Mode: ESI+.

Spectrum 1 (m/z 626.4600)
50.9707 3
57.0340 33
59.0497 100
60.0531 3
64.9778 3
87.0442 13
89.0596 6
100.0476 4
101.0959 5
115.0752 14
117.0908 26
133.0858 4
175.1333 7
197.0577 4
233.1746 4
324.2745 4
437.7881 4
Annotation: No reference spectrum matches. No formula scored well. Fragments with one fitting formula: 89.0596 C4H9O2+, 87.0442 C4H7O2+, 59.0497 C3H7O+, 57.0340 C3H5O+. RT 450 s.

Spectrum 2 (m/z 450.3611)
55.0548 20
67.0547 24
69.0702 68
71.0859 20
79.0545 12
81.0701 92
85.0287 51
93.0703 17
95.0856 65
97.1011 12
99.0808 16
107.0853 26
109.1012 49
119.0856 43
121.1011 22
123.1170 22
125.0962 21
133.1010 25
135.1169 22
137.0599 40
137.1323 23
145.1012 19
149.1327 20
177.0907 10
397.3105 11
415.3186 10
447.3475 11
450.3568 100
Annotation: The ion is C27H48NO4+. This scan alone may not settle the call. (p = 0.91). RT 315 s.
Peak formulas, by exact mass: m/z 450.3568 precursor; m/z 415.3186 C27H43O3+ (H2O + NH3 lost); m/z 397.3105 C27H41O2+ (2 H2O + NH3 lost); m/z 177.0907 C11H13O2+; m/z 149.1327 C11H17+; m/z 145.1012 C11H13+; m/z 137.1323 C10H17+; m/z 137.0599 C8H9O2+; m/z 135.1169 C10H15+; m/z 133.1010 C10H13+; m/z 125.0962 C8H13O+; m/z 123.1170 C9H15+; m/z 121.1011 C9H13+; m/z 119.0856 C9H11+; m/z 109.1012 C8H13+; m/z 107.0853 C8H11+; m/z 99.0808 C6H11O+; m/z 97.1011 C7H13+; m/z 95.0856 C7H11+; m/z 93.0703 C7H9+; m/z 85.0287 C4H5O2+; m/z 81.0701 C6H9+; m/z 79.0545 C6H7+; m/z 71.0859 C5H11+; m/z 69.0702 C5H9+; m/z 67.0547 C5H7+; m/z 55.0548 C4H7+

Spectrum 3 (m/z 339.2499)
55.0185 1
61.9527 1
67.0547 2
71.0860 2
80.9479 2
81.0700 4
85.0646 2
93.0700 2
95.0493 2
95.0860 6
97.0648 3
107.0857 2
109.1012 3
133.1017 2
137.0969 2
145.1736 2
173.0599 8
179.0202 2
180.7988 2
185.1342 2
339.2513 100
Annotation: Best ion formula, uncertain: C20H35O4+. This scan alone may not settle the call. (p = 0.64). RT 269 s.
Peak formulas, by exact mass: m/z 339.2513 precursor; m/z 137.0969 C9H13O+; m/z 133.1017 C10H13+; m/z 109.1012 C8H13+; m/z 107.0857 C8H11+; m/z 97.0648 C6H9O+; m/z 95.0860 C7H11+; m/z 95.0493 C6H7O+; m/z 93.0700 C7H9+; m/z 85.0646 C5H9O+; m/z 81.0700 C6H9+; m/z 71.0860 C5H11+; m/z 67.0547 C5H7+; m/z 55.0185 C3H3O+

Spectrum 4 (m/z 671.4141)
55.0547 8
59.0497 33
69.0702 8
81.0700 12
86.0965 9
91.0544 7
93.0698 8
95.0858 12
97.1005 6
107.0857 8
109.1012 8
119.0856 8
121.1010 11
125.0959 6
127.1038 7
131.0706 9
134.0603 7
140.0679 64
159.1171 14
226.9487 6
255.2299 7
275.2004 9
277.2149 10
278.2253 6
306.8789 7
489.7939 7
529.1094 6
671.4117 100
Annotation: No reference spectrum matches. No formula scored well. Fragments with one fitting formula: 159.1171 C12H15+, 121.1010 C9H13+, 119.0856 C9H11+, 109.1012 C8H13+, 107.0857 C8H11+, 97.1005 C7H13+, 95.0858 C7H11+, 93.0698 C7H9+, 91.0544 C7H7+, 86.0965 C5H12N+, 81.0700 C6H9+, 69.0702 C5H9+, 59.0497 C3H7O+, 55.0547 C4H7+. RT 293 s.

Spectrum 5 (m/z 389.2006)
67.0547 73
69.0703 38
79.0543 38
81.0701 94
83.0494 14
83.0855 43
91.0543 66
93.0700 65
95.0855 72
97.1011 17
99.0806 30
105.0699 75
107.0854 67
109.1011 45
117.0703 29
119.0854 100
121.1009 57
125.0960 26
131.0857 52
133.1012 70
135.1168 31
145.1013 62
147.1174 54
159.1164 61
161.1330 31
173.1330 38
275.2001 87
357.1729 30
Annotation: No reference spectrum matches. Candidate ion formulas, none certain: C20H29N4O2S+ (score 0.14, explains 100%). Precursor loses CH4O to 357.1729. Fragments with one fitting formula: 173.1330 C13H17+, 161.1330 C12H17+, 159.1164 C12H15+, 147.1174 C11H15+, 145.1013 C11H13+, 135.1168 C10H15+, 133.1012 C10H13+, 131.0857 C10H11+, 121.1009 C9H13+, 119.0854 C9H11+, 117.0703 C9H9+, 109.1011 C8H13+, 107.0854 C8H11+, 105.0699 C8H9+, 97.1011 C7H13+, 95.0855 C7H11+, 93.0700 C7H9+, 91.0543 C7H7+, 83.0855 C6H11+, 81.0701 C6H9+, 79.0543 C6H7+, 69.0703 C5H9+, 67.0547 C5H7+. RT 260 s.

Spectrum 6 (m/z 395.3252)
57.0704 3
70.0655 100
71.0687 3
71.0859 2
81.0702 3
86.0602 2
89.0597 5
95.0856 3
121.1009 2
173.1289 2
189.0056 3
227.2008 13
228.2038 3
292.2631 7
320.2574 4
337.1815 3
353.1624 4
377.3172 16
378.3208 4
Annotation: A weak lead: FA 18:2 amide of ornithine, C23H42N2O3, [M+H]+. (p = 0.56). RT 321 s.
Peak formulas, by exact mass: m/z 377.3172 C23H41N2O2+ (H2O lost); m/z 292.2631 C19H34NO+; m/z 227.2008 C14H27O2+; m/z 70.0655 C4H8N+

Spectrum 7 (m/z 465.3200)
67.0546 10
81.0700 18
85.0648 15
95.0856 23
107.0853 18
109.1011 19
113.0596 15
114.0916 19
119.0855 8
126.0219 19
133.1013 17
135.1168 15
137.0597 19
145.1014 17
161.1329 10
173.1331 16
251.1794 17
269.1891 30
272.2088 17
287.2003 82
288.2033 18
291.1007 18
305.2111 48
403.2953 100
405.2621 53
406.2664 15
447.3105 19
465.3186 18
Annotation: Best ion formula, uncertain: C27H45O6+. Another ion of the same compound would help confirm this. (p = 0.60). RT 275 s.
Peak formulas, by exact mass: m/z 465.3186 precursor; m/z 447.3105 C27H43O5+ (H2O lost); m/z 405.2621 C24H37O5+ (C3H8O lost); m/z 305.2111 C19H29O3+; m/z 287.2003 C19H27O2+; m/z 251.1794 C19H23+; m/z 173.1331 C13H17+; m/z 161.1329 C12H17+; m/z 145.1014 C11H13+; m/z 137.0597 C8H9O2+; m/z 135.1168 C10H15+; m/z 133.1013 C10H13+; m/z 119.0855 C9H11+; m/z 113.0596 C6H9O2+; m/z 109.1011 C8H13+; m/z 107.0853 C8H11+; m/z 95.0856 C7H11+; m/z 85.0648 C5H9O+; m/z 81.0700 C6H9+; m/z 67.0546 C5H7+

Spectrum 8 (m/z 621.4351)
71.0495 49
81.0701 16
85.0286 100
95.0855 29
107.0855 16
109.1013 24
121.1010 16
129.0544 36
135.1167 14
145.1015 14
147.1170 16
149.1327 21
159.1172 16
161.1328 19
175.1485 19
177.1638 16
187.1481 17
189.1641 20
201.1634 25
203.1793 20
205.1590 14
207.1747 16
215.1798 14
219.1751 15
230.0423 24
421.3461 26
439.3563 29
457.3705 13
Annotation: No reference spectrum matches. No formula scored well. Fragments with one fitting formula: 161.1328 C12H17+, 159.1172 C12H15+, 149.1327 C11H17+, 147.1170 C11H15+, 145.1015 C11H13+, 135.1167 C10H15+, 121.1010 C9H13+, 109.1013 C8H13+, 107.0855 C8H11+, 95.0855 C7H11+, 85.0286 C4H5O2+, 81.0701 C6H9+. RT 270 s.

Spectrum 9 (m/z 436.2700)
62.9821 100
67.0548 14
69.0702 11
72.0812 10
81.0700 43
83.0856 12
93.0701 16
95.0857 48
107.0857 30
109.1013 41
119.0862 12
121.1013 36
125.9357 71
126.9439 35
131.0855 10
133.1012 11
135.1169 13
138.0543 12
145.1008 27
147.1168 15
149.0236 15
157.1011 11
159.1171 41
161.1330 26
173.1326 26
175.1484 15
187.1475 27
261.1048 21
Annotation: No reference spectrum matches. No formula scored well. Fragments with one fitting formula: 173.1326 C13H17+, 161.1330 C12H17+, 159.1171 C12H15+, 157.1011 C12H13+, 147.1168 C11H15+, 145.1008 C11H13+, 135.1169 C10H15+, 133.1012 C10H13+, 131.0855 C10H11+, 121.1013 C9H13+, 119.0862 C9H11+, 109.1013 C8H13+, 107.0857 C8H11+, 95.0857 C7H11+, 93.0701 C7H9+, 83.0856 C6H11+, 81.0700 C6H9+, 72.0812 C4H10N+, 69.0702 C5H9+, 67.0548 C5H7+. RT 272 s.

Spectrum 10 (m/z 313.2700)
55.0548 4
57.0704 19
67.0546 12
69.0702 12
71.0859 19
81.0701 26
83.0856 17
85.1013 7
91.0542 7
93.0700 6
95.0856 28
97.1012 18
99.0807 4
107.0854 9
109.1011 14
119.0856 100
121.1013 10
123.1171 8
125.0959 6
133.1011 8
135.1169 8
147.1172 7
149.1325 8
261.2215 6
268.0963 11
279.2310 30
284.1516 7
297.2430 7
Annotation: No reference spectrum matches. No formula scored well. Fragments with one fitting formula: 109.1011 C8H13+, 107.0854 C8H11+, 97.1012 C7H13+, 95.0856 C7H11+, 93.0700 C7H9+, 91.0542 C7H7+, 85.1013 C6H13+, 83.0856 C6H11+, 81.0701 C6H9+, 71.0859 C5H11+, 69.0702 C5H9+, 67.0546 C5H7+, 57.0704 C4H9+. RT 322 s.

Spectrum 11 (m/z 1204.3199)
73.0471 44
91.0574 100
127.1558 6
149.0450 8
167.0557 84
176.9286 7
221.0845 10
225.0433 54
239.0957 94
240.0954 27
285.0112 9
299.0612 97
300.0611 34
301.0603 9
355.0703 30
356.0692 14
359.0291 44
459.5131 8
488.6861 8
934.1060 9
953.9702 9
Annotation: Likely siloxane background ion. (p = 0.95). RT 413 s.

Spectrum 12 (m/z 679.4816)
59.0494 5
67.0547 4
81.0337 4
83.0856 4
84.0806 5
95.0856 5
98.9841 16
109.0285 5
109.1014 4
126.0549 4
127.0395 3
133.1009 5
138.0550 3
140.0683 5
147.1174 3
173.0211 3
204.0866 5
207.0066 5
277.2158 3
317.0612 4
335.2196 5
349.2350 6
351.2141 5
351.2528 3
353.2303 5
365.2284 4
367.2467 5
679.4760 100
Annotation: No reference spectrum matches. No formula scored well. Fragments with one fitting formula: 147.1174 C11H15+, 133.1009 C10H13+, 127.0395 C6H7O3+, 109.1014 C8H13+, 95.0856 C7H11+, 84.0806 C5H10N+, 83.0856 C6H11+, 67.0547 C5H7+, 59.0494 C3H7O+. RT 315 s.

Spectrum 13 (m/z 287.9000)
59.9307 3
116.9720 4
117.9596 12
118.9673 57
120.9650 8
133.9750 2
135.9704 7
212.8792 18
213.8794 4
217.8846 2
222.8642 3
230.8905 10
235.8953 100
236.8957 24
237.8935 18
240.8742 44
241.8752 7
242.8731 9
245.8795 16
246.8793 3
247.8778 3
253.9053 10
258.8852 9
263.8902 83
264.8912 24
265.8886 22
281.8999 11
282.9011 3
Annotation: Likely inorganic or metal-containing ion. (p = 0.80). RT 430 s.

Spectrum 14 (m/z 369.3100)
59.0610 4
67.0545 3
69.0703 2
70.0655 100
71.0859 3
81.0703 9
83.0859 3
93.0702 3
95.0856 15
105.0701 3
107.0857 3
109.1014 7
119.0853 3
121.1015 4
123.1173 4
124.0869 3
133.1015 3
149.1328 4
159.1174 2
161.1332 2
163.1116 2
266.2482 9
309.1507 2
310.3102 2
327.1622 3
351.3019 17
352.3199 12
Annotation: The ion is C21H41N2O3+. Likely class: Carboxylic acids and derivatives. (p = 1.00). RT 313 s.
Peak formulas, by exact mass: m/z 351.3019 C21H39N2O2+ (H2O lost); m/z 266.2482 C17H32NO+; m/z 149.1328 C11H17+; m/z 109.1014 C8H13+; m/z 95.0856 C7H11+; m/z 81.0703 C6H9+; m/z 70.0655 C4H8N+; m/z 59.0610 C2H7N2+

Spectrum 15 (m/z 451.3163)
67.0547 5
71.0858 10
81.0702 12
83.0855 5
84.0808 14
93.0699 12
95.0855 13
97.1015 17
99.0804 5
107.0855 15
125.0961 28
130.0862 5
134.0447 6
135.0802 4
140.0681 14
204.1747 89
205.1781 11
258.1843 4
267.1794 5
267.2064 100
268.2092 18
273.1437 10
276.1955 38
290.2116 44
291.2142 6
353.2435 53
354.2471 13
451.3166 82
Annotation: Likely formula C25H42N2O5 ([M+H]+, ion C25H43N2O5+). (p = 0.72). RT 285 s.
Peak formulas, by exact mass: m/z 451.3166 precursor; m/z 353.2435 C19H33N2O4+ (C6H10O lost); m/z 290.2116 C18H28NO2+; m/z 276.1955 C17H26NO2+; m/z 273.1437 C12H21N2O5+; m/z 267.2064 C15H27N2O2+; m/z 258.1843 C17H24NO+; m/z 204.1747 C14H22N+; m/z 135.0802 C9H11O+; m/z 134.0447 C4H8NO4+; m/z 130.0862 C6H12NO2+; m/z 125.0961 C8H13O+; m/z 107.0855 C8H11+; m/z 99.0804 C6H11O+; m/z 97.1015 C7H13+; m/z 95.0855 C7H11+; m/z 93.0699 C7H9+; m/z 84.0808 C5H10N+; m/z 83.0855 C6H11+; m/z 81.0702 C6H9+; m/z 71.0858 C5H11+; m/z 67.0547 C5H7+

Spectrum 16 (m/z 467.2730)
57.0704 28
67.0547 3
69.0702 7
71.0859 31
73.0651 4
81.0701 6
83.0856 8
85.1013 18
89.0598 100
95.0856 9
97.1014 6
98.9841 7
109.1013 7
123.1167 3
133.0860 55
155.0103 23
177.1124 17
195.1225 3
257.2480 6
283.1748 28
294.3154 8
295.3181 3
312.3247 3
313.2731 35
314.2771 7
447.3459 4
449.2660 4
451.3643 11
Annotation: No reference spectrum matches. Candidate ion formulas, none certain: C22H40N2NaO7+ (score 0.15, explains 93%). Fragments with one fitting formula: 109.1013 C8H13+, 97.1014 C7H13+, 95.0856 C7H11+, 89.0598 C4H9O2+, 85.1013 C6H13+, 83.0856 C6H11+, 81.0701 C6H9+, 71.0859 C5H11+, 69.0702 C5H9+, 57.0704 C4H9+. RT 328 s.

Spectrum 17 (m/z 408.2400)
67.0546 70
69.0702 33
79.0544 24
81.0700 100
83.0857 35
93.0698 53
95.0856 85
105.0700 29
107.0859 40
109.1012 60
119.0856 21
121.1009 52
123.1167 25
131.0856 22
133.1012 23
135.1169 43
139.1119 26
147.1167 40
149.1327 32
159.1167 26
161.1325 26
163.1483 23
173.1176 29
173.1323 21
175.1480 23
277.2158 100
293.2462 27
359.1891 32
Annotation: Likely formula C19H34O6S ([M+NH4]+, ion C19H38NO6S+). (p = 0.79). RT 267 s.
Peak formulas, by exact mass: m/z 359.1891 C18H31O5S+ (CH7NO lost); m/z 277.2158 C18H29O2+; m/z 175.1480 C13H19+; m/z 173.1323 C13H17+; m/z 173.1176 C9H17O3+; m/z 163.1483 C12H19+; m/z 161.1325 C12H17+; m/z 159.1167 C12H15+; m/z 149.1327 C11H17+; m/z 147.1167 C11H15+; m/z 139.1119 C9H15O+; m/z 135.1169 C10H15+; m/z 133.1012 C10H13+; m/z 131.0856 C10H11+; m/z 123.1167 C9H15+; m/z 121.1009 C9H13+; m/z 119.0856 C9H11+; m/z 109.1012 C8H13+; m/z 107.0859 C8H11+; m/z 105.0700 C8H9+; m/z 95.0856 C7H11+; m/z 93.0698 C7H9+; m/z 83.0857 C6H11+; m/z 81.0700 C6H9+; m/z 79.0544 C6H7+; m/z 69.0702 C5H9+; m/z 67.0546 C5H7+

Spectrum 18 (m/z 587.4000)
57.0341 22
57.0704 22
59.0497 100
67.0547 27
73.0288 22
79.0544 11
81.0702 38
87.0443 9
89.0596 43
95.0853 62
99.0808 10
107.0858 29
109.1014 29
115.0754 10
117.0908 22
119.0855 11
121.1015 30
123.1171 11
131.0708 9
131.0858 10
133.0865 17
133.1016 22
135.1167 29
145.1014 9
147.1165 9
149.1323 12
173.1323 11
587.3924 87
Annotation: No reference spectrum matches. Candidate ion formulas, none certain: C28H59O12+ (score 0.11, explains 100%). Fragments with one fitting formula: 173.1323 C13H17+, 149.1323 C11H17+, 147.1165 C11H15+, 145.1014 C11H13+, 135.1167 C10H15+, 133.1016 C10H13+, 133.0865 C6H13O3+, 131.0858 C10H11+, 123.1171 C9H15+, 121.1015 C9H13+, 119.0855 C9H11+, 109.1014 C8H13+, 107.0858 C8H11+, 95.0853 C7H11+, 89.0596 C4H9O2+, 87.0443 C4H7O2+, 81.0702 C6H9+, 79.0544 C6H7+, 73.0288 C3H5O2+, 67.0547 C5H7+, 59.0497 C3H7O+, 57.0704 C4H9+, 57.0341 C3H5O+. RT 335 s.

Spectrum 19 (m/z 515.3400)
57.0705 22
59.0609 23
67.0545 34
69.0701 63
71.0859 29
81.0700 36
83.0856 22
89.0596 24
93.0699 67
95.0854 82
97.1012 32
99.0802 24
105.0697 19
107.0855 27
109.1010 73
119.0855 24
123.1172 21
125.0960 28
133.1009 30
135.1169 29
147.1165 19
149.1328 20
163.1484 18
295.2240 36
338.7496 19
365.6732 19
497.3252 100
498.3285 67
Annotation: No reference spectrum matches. No formula scored well. Fragments with one fitting formula: 163.1484 C12H19+, 149.1328 C11H17+, 147.1165 C11H15+, 135.1169 C10H15+, 133.1009 C10H13+, 123.1172 C9H15+, 119.0855 C9H11+, 109.1010 C8H13+, 107.0855 C8H11+, 105.0697 C8H9+, 97.1012 C7H13+, 95.0854 C7H11+, 93.0699 C7H9+, 89.0596 C4H9O2+, 83.0856 C6H11+, 81.0700 C6H9+, 71.0859 C5H11+, 69.0701 C5H9+, 67.0545 C5H7+, 59.0609 C2H7N2+, 57.0705 C4H9+. RT 333 s.

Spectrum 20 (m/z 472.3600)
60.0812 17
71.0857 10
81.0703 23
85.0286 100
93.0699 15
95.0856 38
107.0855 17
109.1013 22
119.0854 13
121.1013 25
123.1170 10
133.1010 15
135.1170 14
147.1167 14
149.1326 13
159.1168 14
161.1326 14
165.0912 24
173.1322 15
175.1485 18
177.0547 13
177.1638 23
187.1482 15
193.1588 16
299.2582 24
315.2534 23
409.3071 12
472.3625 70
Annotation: Likely formula C26H49NO6 ([M+H]+, ion C26H50NO6+). (p = 0.86). RT 306 s.
Peak formulas, by exact mass: m/z 472.3625 precursor; m/z 315.2534 C18H35O4+; m/z 299.2582 C18H35O3+; m/z 193.1588 C13H21O+; m/z 187.1482 C14H19+; m/z 177.1638 C13H21+; m/z 177.0547 C10H9O3+; m/z 175.1485 C13H19+; m/z 173.1322 C13H17+; m/z 165.0912 C10H13O2+; m/z 161.1326 C12H17+; m/z 159.1168 C12H15+; m/z 149.1326 C11H17+; m/z 147.1167 C11H15+; m/z 135.1170 C10H15+; m/z 133.1010 C10H13+; m/z 123.1170 C9H15+; m/z 121.1013 C9H13+; m/z 119.0854 C9H11+; m/z 109.1013 C8H13+; m/z 107.0855 C8H11+; m/z 95.0856 C7H11+; m/z 93.0699 C7H9+; m/z 85.0286 C4H5O2+; m/z 81.0703 C6H9+; m/z 71.0857 C5H11+; m/z 60.0812 C3H10N+

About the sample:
Source: Mus musculus
Instrument: Q Exactive
Preparation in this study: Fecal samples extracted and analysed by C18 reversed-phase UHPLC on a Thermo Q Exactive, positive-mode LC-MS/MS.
Strain: C57BL/6N
Method: C18 RP UHPLC, Q Exactive, positive mode
Latitude and longitude as deposited: 42.06 N, 87.67 W
Medium: regular chow diet
Material: feces
Time: day 2 of sleep disruption
Treatment: sleep disruption
Dataset: ONR MouseStudy
Tags: Sleep Disruption
